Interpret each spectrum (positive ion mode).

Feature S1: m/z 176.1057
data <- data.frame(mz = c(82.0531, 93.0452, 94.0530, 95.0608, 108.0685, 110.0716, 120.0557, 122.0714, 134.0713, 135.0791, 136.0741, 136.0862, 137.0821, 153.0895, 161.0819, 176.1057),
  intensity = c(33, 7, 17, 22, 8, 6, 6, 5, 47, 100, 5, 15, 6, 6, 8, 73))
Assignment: Fragments with one fitting formula: 134.0713 C7H8N3+, 122.0714 C6H8N3+, 120.0557 C6H6N3+, 110.0716 C5H8N3+. Observed at 6.8 min.

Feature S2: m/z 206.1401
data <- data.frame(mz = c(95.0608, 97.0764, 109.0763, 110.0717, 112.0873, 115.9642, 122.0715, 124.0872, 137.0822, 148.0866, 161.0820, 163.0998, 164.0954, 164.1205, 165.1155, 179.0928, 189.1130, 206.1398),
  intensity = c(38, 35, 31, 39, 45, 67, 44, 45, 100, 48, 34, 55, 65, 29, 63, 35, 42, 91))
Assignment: Tentative composition C10H16N5+. Observed at 6.8 min.

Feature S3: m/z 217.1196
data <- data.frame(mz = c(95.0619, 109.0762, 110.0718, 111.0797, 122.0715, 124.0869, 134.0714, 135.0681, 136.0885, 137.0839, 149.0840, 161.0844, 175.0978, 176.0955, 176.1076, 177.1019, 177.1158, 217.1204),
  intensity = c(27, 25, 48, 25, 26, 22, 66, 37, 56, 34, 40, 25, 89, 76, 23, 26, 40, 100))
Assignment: Tentative composition C10H13N6+. This scan alone may not settle the call. Observed at 6.8 min.

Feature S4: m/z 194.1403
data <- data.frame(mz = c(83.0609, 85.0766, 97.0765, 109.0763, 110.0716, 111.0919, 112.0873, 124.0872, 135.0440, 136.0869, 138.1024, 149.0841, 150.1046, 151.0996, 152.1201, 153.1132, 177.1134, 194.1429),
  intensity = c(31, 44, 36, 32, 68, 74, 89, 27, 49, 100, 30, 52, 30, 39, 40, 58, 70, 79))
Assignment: Neutral losses: NH3 to 177.1134, C2H7N to 149.0841. Formula candidates: C9H16N5+ (68% of fragment height). The first would be C9H15N5 as [M+H]+. If C9H16N5+: peaks explained: 153.1132 C7H13N4+, 138.1024 C7H12N3+, 136.0869 C7H10N3+, 124.0872 C6H10N3+, 112.0873 C5H10N3+, 111.0919 C6H11N2+, 110.0716 C5H8N3+, 109.0763 C6H9N2+, 97.0765 C5H9N2+, 85.0766 C4H9N2+, 83.0609 C4H7N2+. Observed at 6.8 min.

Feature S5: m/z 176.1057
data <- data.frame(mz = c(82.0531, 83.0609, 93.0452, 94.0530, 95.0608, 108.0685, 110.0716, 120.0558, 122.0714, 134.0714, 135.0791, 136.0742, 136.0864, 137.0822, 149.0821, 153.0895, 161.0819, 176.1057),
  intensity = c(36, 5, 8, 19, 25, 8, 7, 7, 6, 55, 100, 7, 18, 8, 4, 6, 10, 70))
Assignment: Fragments with one fitting formula: 134.0714 C7H8N3+, 122.0714 C6H8N3+, 120.0558 C6H6N3+, 110.0716 C5H8N3+. Observed at 6.9 min.

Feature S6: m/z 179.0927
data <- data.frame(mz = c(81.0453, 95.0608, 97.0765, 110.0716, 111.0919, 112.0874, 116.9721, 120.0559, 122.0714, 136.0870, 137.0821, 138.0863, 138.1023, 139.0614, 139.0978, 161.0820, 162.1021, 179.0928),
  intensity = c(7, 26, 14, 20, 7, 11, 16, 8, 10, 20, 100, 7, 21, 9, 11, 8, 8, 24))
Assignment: C8H11N4O+; most likely C8H10N4O as [M+H]+. No structure assigned. Observed at 6.9 min.
Peaks:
- 81.0453 C4H5N2+ loss of C4H6N2O
- 95.0608 C5H7N2+ loss of C3H4N2O
- 97.0765 C5H9N2+ loss of C3H2N2O
- 110.0716 C5H8N3+ loss of C3H3NO
- 111.0919 C6H11N2+ loss of C2N2O
- 112.0874 C5H10N3+ loss of C3HNO
- 120.0559 C6H6N3+ loss of C2H5NO
- 122.0714 C6H8N3+ loss of C2H3NO
- 136.0870 C7H10N3+ loss of HNCO
- 137.0821 C6H9N4+ loss of C2H2O
- 139.0614 C5H7N4O+ loss of C3H4
- 161.0820 C8H9N4+ loss of H2O
- 179.0928 precursor

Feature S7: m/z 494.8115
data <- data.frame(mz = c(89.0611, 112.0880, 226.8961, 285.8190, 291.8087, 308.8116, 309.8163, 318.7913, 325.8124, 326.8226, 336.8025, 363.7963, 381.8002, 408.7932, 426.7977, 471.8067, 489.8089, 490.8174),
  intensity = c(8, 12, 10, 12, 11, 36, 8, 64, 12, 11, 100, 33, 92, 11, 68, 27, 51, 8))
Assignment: Likely inorganic or metal-containing ion. Observed at 6.9 min.

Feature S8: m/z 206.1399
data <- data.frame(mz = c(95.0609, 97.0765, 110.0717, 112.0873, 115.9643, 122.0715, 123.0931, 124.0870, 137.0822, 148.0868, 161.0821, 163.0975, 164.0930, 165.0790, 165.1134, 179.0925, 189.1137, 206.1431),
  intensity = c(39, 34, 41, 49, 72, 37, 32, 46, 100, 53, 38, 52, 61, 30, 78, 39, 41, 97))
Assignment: Neutral losses: NH3 to 189.1137, C3H6 to 164.0930, C2H7N to 161.0821. Fragments with one fitting formula: 148.0868 C8H10N3+, 124.0870 C6H10N3+, 122.0715 C6H8N3+, 112.0873 C5H10N3+, 110.0717 C5H8N3+, 97.0765 C5H9N2+, 95.0609 C5H7N2+. Often a marker: 110.0717 (histidine immonium); isomers are possible. Observed at 6.9 min.

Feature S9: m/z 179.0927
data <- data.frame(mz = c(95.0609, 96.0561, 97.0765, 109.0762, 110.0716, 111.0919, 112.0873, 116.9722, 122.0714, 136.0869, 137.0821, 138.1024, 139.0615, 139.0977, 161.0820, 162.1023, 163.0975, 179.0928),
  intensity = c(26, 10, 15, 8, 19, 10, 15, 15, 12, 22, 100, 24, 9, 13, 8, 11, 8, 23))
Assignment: C8H11N4O+; most likely C8H10N4O as [M+H]+. No structure assigned. Observed at 7.0 min.
Peaks:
- 95.0609 C5H7N2+ loss of C3H4N2O
- 96.0561 C4H6N3+ loss of C4H5NO
- 97.0765 C5H9N2+ loss of C3H2N2O
- 109.0762 C6H9N2+ loss of C2H2N2O
- 110.0716 C5H8N3+ loss of C3H3NO
- 111.0919 C6H11N2+ loss of C2N2O
- 112.0873 C5H10N3+ loss of C3HNO
- 122.0714 C6H8N3+ loss of C2H3NO
- 136.0869 C7H10N3+ loss of HNCO
- 137.0821 C6H9N4+ loss of C2H2O
- 139.0615 C5H7N4O+ loss of C3H4
- 161.0820 C8H9N4+ loss of H2O
- 179.0928 precursor

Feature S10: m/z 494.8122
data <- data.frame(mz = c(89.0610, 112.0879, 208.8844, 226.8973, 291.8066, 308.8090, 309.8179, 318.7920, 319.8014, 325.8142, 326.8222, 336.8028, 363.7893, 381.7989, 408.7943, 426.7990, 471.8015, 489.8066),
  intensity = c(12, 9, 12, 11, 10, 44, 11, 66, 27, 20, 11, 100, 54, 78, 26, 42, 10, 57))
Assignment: Likely inorganic or metal-containing ion. Observed at 7.0 min.

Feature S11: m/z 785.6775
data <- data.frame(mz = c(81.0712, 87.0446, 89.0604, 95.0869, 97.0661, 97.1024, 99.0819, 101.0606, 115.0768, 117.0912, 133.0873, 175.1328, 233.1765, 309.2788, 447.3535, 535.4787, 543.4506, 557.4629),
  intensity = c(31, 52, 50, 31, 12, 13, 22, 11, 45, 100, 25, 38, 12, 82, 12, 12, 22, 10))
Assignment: Fragments with one fitting formula: 117.0912 C6H13O2+, 101.0606 C5H9O2+, 89.0604 C4H9O2+, 87.0446 C4H7O2+. Often a marker: 89.0604 (polyethylene glycol unit); isomers are possible. Observed at 7.0 min.

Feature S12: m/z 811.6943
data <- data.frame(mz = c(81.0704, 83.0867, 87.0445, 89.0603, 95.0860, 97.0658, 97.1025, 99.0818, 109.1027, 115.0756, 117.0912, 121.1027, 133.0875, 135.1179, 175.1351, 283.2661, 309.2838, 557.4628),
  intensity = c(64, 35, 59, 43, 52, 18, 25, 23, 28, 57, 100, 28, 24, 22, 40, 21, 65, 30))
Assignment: Fragments with one fitting formula: 117.0912 C6H13O2+, 115.0756 C6H11O2+, 95.0860 C7H11+, 89.0603 C4H9O2+, 87.0445 C4H7O2+, 81.0704 C6H9+. Often a marker: 89.0603 (polyethylene glycol unit); isomers are possible. Observed at 7.0 min.

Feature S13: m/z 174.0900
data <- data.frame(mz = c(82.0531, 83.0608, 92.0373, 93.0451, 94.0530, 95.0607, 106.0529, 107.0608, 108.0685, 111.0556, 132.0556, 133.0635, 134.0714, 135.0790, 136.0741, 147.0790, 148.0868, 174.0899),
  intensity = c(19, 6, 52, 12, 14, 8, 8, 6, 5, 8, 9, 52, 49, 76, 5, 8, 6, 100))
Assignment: Fragments with one fitting formula: 134.0714 C7H8N3+, 132.0556 C7H6N3+, 107.0608 C6H7N2+. Observed at 7.1 min.

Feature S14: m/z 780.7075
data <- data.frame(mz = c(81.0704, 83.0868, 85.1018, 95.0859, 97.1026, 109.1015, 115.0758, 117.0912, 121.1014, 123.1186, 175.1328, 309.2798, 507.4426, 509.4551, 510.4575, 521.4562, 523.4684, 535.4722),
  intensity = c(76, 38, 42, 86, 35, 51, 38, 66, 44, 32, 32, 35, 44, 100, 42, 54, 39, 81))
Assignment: Ion formula C48H94NO6+; adduct and structure open. Likely class: Glycerolipids. Observed at 7.1 min.
Peaks:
- 81.0704 C6H9+
- 85.1018 C6H13+
- 95.0859 C7H11+
- 109.1015 C8H13+
- 115.0758 C6H11O2+
- 117.0912 C6H13O2+
- 121.1014 C9H13+
- 175.1328 C9H19O3+
- 309.2798 C20H37O2+
- 507.4426 C32H59O4+
- 521.4562 C33H61O4+
- 535.4722 C34H63O4+

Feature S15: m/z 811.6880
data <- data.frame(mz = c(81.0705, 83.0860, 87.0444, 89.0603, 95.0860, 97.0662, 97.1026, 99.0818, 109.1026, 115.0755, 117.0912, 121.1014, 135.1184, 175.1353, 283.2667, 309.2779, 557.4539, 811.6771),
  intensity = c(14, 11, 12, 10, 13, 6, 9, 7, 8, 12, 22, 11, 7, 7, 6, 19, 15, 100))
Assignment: Fragments with one fitting formula: 121.1014 C9H13+, 117.0912 C6H13O2+, 115.0755 C6H11O2+, 95.0860 C7H11+, 89.0603 C4H9O2+, 87.0444 C4H7O2+, 83.0860 C6H11+, 81.0705 C6H9+. Often a marker: 89.0603 (polyethylene glycol unit); isomers are possible. Observed at 7.1 min.

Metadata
Listed for the study as a whole: Homo sapiens, environmental samples
Mass spectrometer: Orbitrap (Q-Exactive)
Preparation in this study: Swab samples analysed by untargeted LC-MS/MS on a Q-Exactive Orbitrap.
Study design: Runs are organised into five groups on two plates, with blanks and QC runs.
Material: swab
Repository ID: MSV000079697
